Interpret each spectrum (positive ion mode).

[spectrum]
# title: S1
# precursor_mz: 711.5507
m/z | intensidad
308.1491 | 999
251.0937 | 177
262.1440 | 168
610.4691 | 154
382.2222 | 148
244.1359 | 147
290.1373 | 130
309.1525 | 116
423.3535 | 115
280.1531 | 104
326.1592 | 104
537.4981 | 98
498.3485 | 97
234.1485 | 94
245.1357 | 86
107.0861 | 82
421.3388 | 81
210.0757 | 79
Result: Small ions: 107.0861 C8H11+. tR 8.8 min.

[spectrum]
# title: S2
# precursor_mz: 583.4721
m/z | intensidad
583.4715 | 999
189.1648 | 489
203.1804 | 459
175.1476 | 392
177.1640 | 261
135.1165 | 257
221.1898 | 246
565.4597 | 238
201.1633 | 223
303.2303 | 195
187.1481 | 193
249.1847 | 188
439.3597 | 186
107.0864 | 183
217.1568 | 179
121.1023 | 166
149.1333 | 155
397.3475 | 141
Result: Composition C38H63O4+; not identified further. Confidence 0.98. tR 8.8 min.
Assigned peaks: 583.4715 = C38H63O4+ precursor; 565.4597 = C38H61O3+ (H2O lost); 397.3475 = C28H45O+; 303.2303 = C20H31O2+; 249.1847 = C16H25O2+; 221.1898 = C15H25O+; 201.1633 = C15H21+; 187.1481 = C14H19+; 177.1640 = C13H21+; 175.1476 = C13H19+; 149.1333 = C11H17+; 135.1165 = C10H15+; 107.0864 = C8H11+

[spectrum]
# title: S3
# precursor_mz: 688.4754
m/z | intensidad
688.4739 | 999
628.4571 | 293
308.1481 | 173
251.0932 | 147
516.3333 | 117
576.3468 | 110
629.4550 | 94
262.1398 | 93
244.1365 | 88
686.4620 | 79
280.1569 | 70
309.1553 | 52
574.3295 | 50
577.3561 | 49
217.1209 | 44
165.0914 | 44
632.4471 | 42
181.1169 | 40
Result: Mass differences fit C2H4O2 to 628.4571. Small ions: 165.0914 C10H13O2+. tR 8.8 min.

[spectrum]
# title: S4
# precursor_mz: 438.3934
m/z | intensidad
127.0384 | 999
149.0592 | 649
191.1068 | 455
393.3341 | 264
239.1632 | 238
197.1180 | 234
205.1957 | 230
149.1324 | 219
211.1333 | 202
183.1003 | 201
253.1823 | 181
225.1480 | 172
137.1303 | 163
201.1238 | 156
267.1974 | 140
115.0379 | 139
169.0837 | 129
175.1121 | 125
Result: Best ion formula, uncertain: C27H52NO3+. This scan alone may not settle the call. Confidence 0.81. tR 8.8 min.
Assigned peaks: 393.3341 = C25H45O3+ (C2H7N lost); 239.1632 = C14H23O3+; 225.1480 = C13H21O3+; 211.1333 = C12H19O3+; 205.1957 = C15H25+; 197.1180 = C11H17O3+; 191.1068 = C12H15O2+; 175.1121 = C12H15O+; 149.1324 = C11H17+; 149.0592 = C9H9O2+; 127.0384 = C6H7O3+; 115.0379 = C5H7O3+

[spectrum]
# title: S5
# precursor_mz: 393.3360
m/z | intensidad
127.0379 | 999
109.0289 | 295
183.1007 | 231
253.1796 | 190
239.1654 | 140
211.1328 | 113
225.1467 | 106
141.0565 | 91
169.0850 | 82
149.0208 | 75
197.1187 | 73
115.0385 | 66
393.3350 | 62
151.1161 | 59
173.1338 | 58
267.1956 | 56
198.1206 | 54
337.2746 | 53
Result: Best ion formula, uncertain: C25H45O3+. This scan alone may not settle the call. Confidence 0.82. tR 8.8 min.
Assigned peaks: 393.3350 = C25H45O3+ precursor; 337.2746 = C21H37O3+ (C4H8 lost); 267.1956 = C16H27O3+; 253.1796 = C15H25O3+; 211.1328 = C12H19O3+; 183.1007 = C10H15O3+; 169.0850 = C9H13O3+; 127.0379 = C6H7O3+; 115.0385 = C5H7O3+; 109.0289 = C6H5O2+

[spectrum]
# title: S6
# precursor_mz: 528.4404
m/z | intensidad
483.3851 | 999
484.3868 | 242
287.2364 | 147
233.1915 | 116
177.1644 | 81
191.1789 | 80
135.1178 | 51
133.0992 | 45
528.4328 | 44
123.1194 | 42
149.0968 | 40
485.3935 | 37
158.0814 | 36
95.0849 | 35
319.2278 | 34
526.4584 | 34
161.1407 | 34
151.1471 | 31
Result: Best ion formula, uncertain: C34H58NO3+. Confidence 0.83. tR 8.8 min.
Assigned peaks: 483.3851 = C32H51O3+ (C2H7N lost); 287.2364 = C20H31O+; 191.1789 = C14H23+; 177.1644 = C13H21+; 149.0968 = C10H13O+

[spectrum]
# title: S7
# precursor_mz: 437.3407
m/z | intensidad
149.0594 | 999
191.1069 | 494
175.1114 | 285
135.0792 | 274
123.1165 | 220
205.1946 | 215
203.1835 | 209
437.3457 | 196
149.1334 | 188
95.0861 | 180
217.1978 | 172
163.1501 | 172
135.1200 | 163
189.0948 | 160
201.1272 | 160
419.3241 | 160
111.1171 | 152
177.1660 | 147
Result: Best ion formula, uncertain: C30H45O2+. Confidence 0.90. tR 8.8 min.
Assigned peaks: 437.3457 = C30H45O2+ precursor; 205.1946 = C15H25+; 201.1272 = C14H17O+; 191.1069 = C12H15O2+; 175.1114 = C12H15O+; 149.0594 = C9H9O2+; 123.1165 = C9H15+; 111.1171 = C8H15+; 95.0861 = C7H11+

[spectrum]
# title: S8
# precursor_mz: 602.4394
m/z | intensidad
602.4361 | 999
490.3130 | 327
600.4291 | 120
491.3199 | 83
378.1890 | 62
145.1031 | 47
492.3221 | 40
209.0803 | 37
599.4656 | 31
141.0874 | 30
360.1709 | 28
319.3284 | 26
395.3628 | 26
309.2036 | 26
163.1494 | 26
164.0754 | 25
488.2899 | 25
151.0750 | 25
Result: Best ion formula, uncertain: C34H61NNaO6+. Confidence 0.60. tR 8.8 min.
Assigned peaks: 491.3199 = C26H46NNaO6+•; 490.3130 = C26H45NNaO6+; 378.1890 = C18H29NNaO6+; 309.2036 = C16H30NaO4+; 209.0803 = C11H13O4+; 151.0750 = C9H11O2+

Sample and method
Species: Atta texana
Acquired on: maXis
Sample: extract: dichloromethane-methanol (2:1); material: ant trash material; method: C18 reversed phase LC, maXis Q-TOF, ESI positive; setting: trash location TB
Study: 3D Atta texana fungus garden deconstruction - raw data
Tags: Atta texana, Fungus-growing Atta texana
